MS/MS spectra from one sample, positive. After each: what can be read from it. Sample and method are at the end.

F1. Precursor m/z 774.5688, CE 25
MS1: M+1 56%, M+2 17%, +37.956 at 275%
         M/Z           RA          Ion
     86.0974            4    C5H12N+
    104.1079            1
    125.0004            2
    184.0742          100 C5H15NO4P+
    774.5673           10 C42H81NO9P+ precursor
Likely the lipid PC 34:2;O (C42H80NO9P, [M+H]+). (p = 0.86). RT = 8.0 min

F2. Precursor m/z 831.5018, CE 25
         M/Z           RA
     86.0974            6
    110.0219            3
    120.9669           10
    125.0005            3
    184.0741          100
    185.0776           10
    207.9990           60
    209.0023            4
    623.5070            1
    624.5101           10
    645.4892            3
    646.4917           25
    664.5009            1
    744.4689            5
The ion is C44H74NNaO10P+. Class: Glycerophospholipids. The selected precursor is its M+1 isotope peak. (p = 0.95) The spectrum may be mixed. RT = 7.7 min

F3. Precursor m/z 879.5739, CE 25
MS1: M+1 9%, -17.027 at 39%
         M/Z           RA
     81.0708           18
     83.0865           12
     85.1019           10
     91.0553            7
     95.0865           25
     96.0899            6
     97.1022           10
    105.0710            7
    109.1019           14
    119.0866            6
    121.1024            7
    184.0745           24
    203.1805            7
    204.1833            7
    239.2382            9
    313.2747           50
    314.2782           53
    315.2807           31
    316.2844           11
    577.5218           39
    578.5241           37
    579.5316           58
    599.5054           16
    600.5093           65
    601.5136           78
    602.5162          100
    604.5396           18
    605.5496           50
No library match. No confident formula. Fragments with one fitting formula: 119.0866 C9H11+, 109.1019 C8H13+, 105.0710 C8H9+, 97.1022 C7H13+, 95.0865 C7H11+, 91.0553 C7H7+, 85.1019 C6H13+, 83.0865 C6H11+, 81.0708 C6H9+. RT = 7.9 min

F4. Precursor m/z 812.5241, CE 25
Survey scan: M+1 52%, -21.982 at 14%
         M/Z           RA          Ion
     79.0552           10      C6H7+
     81.0709            9      C6H9+
     91.0552           17      C7H7+
     93.0708           12      C7H9+
     95.0866            9     C7H11+
    105.0708           11      C8H9+
    107.0865            7     C8H11+
    109.1021            4     C8H13+
    117.0706            8      C9H9+
    119.0864           14     C9H11+
    121.1021            6
    129.0707            4
    131.0863           10    C10H11+
    133.1019            9    C10H13+
    143.0860            4
    145.1020            6    C11H13+
    147.1175            5    C11H15+
    157.1021            4
    159.1178            4
    161.1336            5    C12H17+
    171.1174            3
    184.0743           19 C5H15NO4P+
    203.1805            9    C15H23+
    269.2273            3
    330.2802            5
    385.2753           33
    623.5067           12
    671.5065          100
The ion is C47H75NO8P+. Class: Glycerophospholipids. (p = 1.00). RT = 7.9 min

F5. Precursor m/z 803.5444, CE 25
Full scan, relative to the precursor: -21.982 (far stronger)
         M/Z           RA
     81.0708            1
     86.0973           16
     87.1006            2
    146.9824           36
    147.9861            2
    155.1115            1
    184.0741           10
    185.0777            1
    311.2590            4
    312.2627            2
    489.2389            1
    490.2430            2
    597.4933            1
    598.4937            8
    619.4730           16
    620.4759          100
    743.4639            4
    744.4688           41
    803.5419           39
Likely the lipid PC 36:5 (C44H78NO8P, [M+Na]+). The selected precursor is its M+1 isotope peak. (p = 0.89). RT = 8.0 min

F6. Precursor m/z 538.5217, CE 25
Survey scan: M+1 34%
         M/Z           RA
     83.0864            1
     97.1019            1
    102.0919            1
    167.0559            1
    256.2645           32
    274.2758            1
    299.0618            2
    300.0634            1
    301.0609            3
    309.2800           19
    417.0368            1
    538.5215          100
The ion is C34H68NO3+. RT = 7.9 min

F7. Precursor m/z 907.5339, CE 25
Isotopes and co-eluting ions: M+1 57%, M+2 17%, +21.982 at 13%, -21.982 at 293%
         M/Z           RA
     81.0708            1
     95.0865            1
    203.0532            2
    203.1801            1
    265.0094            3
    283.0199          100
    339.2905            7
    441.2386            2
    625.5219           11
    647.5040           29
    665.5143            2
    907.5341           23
The ion is C47H81NaO13P+. RT = 8.0 min

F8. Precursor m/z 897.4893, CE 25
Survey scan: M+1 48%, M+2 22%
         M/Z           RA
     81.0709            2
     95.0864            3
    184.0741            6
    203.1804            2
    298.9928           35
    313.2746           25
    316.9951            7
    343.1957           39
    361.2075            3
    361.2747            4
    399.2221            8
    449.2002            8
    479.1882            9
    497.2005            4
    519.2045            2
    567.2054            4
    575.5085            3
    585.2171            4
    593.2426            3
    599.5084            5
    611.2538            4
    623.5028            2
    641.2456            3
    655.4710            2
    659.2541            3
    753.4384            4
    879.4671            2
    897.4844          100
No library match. No confident formula. Fragments with one fitting formula: 95.0864 C7H11+, 81.0709 C6H9+. RT = 7.9 min

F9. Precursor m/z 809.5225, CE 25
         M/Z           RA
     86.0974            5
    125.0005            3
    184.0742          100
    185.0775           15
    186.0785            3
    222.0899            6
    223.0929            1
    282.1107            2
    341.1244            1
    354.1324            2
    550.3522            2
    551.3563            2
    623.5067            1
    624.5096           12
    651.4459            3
Likely the lipid PS 38:6 (C44H74NO10P, [M+H]+). The selected precursor is its M+1 isotope peak. (p = 0.86) The spectrum may be mixed. RT = 8.0 min

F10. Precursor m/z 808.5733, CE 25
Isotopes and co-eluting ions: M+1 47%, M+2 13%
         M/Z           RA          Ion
     86.0973            4    C5H12N+
    125.0005            2
    184.0740          100 C5H15NO4P+
    185.0772            1
    222.0898            7
    282.1109            2
    341.1240            3
    354.1321            3
    396.1796            1
    550.3524            4
    623.5060            3
    650.4413            3
[M+H]+ of C42H82NO11P; a weak lead is CCCCCCCCCCCCCCCC(=O)OCC(COP(=O)([O-])OCC[N+](C)(C)C)OC(=O)CCCCCCCC1OOC(CCCCCCCC)O1 or something close to it. Class: Glycerophospholipids. (p = 0.52). RT = 8.1 min

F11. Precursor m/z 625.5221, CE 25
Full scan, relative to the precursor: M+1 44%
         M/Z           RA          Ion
     79.0552           12      C6H7+
     81.0709           24      C6H9+
     83.0865           15     C6H11+
     91.0551           17      C7H7+
     93.0707           14      C7H9+
     95.0864           28     C7H11+
     97.1021           12     C7H13+
    105.0708           13      C8H9+
    107.0863           10     C8H11+
    109.1020           15     C8H13+
    111.1176            6     C8H15+
    117.0706            6      C9H9+
    119.0863           17     C9H11+
    121.1020           17
    123.1179            5     C9H15+
    131.0864            6    C10H11+
    133.1019           13    C10H13+
    135.1176           14    C10H15+
    145.1023            5    C11H13+
    147.1173            6    C11H15+
    149.1329            6    C11H17+
    203.1802           15    C15H23+
    247.2435            5    C18H31+
    265.2538           12   C18H33O+
    269.2260            5
    339.2906          100
    393.3018            7  C24H41O4+
    625.5217           84 C41H69O4+ precursor
The ion is C41H69O4+. Class: Glycerolipids. (p = 0.98). RT = 8.1 min

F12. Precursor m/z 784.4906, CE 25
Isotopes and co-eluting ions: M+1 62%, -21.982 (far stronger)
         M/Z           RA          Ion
     81.0705            1
     86.0974            7    C5H12N+
     87.1005            2
    120.9669           14
    125.0004            4
    127.0050            1
    145.9984            1
    164.0090           21 C2H8NNaO4P+
    184.0741          100
    185.0776           34
    186.0785           29
    187.0818            5
    413.2071            2
    487.2228            3
    621.4894           11
    643.4722           62
    661.4818            3
    741.4496           20 C41H67NaO8P+
    784.4808           17
Best ion formula, uncertain: C43H72NNaO8P+. Class: Glycerophospholipids. (p = 0.68). RT = 8.0 min

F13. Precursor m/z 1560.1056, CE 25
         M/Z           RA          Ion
     86.0973            4    C5H12N+
    104.1078            1
    125.0004            2
    184.0740          100 C5H15NO4P+
    185.0773            2
    198.0898            2
    780.5563           15
    781.5603            4
   1560.1121            2 C88H157N2O16P2+ precursor
Likely the lipid PC 36:5 (C44H78NO8P, [2M+H]+). Another ion of the same compound would help confirm this. (p = 0.89). RT = 8.0 min

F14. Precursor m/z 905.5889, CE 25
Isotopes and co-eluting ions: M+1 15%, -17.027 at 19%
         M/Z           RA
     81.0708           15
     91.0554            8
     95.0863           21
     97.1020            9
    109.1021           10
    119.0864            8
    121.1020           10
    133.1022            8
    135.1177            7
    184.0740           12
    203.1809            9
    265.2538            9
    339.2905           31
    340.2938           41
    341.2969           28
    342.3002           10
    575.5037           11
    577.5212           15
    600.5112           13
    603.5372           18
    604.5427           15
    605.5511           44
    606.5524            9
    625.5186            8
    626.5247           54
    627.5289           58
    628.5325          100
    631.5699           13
Best ion formula, uncertain: C53H82N2O8P+. Another ion of the same compound would help confirm this. RT = 8.1 min

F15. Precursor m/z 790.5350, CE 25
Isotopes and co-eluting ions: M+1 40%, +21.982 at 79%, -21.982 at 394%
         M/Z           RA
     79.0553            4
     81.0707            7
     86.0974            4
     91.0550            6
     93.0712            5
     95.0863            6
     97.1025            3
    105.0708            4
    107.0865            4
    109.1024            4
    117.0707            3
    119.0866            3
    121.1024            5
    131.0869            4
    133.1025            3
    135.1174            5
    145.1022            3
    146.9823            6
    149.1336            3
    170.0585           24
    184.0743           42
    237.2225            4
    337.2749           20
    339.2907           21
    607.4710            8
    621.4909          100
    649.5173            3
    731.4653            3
Best ion formula, uncertain: C45H75NO8P+. The selected precursor is its M+2 isotope peak. RT = 7.9 min

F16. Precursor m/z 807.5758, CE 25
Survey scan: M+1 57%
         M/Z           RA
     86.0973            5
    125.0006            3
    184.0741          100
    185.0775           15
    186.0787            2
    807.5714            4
Likely the lipid PC 38:6 (C46H80NO8P, [M+H]+). The selected precursor is its M+1 isotope peak. (p = 0.88). RT = 7.9 min

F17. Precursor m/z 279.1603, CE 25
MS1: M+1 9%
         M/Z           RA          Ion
     79.0551            2
     81.0708            8      C6H9+
     83.0862            1
     93.0708            2
     95.0863            9     C7H11+
     99.0812            1
    107.0863            2
    109.1020            6     C8H13+
    121.1018            5
    123.1173            4
    133.1019            1
    135.0809            1
    135.1174            3
    137.1331            2
    141.1280            2
    145.1020            1
    147.1178            2
    149.0239          100    C8H5O3+
    149.0965            1
    153.1284            1
    163.1130            1
    167.0340            2
    173.1333            1
    187.1490            1
    205.0868            2
    233.2277            2
    243.2111            2
    261.2225            5
C16H23O4+; most likely C16H22O4 as [M+H]+. No structure assigned. Class: Benzene and substituted derivatives. (p = 0.95). RT = 8.1 min.
Candidates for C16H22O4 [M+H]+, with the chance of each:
- Dibutyl phthalate, CCCCOC(=O)c1ccccc1C(=O)OCCCC, p=0.30
- Diisobutyl phthalate, CC(C)COC(=O)c1ccccc1C(=O)OCC(C)C, p=0.07
- MEHP, CCCCC(CC)COC(=O)c1ccccc1C(=O)O, p=0.05
- none of these, p=0.58

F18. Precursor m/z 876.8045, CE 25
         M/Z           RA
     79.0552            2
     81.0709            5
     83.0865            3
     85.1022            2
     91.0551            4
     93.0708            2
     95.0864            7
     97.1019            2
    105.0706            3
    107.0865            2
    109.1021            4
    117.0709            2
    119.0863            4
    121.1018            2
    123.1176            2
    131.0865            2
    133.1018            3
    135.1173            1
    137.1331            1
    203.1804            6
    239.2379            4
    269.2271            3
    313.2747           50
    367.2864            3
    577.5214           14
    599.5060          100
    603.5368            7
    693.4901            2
Best ion formula, uncertain: C55H106NO6+. The spectrum may be mixed. RT = 7.9 min

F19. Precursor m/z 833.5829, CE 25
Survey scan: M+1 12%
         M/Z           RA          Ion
     86.0974            6    C5H12N+
     87.1008            2
    125.0005            4
    184.0742          100 C5H15NO4P+
    185.0776           30
    186.0786           20
    187.0818            2
    833.5825            6 C47H82N2O8P+ precursor
Best ion formula, uncertain: C47H82N2O8P+. RT = 8.0 min

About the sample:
MS platform: Thermo Q Exactive Plus Orbitrap
This injection: method: positive mode, reversed phase C18; run type: pooled QC; material: Liver; chromatography: Reversed phase; ACQUITY UPLC CSH C18 (100 x 2.1mm,1.7um)
Dataset: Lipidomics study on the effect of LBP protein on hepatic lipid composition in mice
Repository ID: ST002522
